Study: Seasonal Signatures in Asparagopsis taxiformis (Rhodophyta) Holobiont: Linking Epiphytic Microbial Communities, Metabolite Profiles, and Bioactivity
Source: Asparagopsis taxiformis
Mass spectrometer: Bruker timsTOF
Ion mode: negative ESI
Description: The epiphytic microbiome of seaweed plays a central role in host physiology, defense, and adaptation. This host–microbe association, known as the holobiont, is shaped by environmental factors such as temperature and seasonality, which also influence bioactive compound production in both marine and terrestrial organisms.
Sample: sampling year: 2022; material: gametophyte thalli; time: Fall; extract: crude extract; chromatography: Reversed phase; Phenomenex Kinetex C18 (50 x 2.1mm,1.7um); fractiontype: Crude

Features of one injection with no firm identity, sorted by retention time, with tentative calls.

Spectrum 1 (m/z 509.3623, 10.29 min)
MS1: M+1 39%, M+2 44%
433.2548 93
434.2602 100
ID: Best ion formula, uncertain: C27H54ClO6-. Another ion of the same compound would help confirm this. Some main peaks are unassigned, so the spectrum may be mixed.

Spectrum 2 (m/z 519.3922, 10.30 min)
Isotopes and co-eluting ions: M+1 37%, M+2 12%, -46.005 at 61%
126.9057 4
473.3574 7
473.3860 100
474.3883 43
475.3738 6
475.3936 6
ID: Ion formula C28H55O8-; adduct and structure open. This scan alone may not settle the call.
Peaks:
  473.3860 C27H53O6- loss of CH2O2

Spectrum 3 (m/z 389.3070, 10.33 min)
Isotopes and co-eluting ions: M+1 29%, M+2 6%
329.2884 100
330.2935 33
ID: Ion formula C25H41O3-; adduct and structure open. This scan alone may not settle the call. Some main peaks are unassigned, so the spectrum may be mixed.
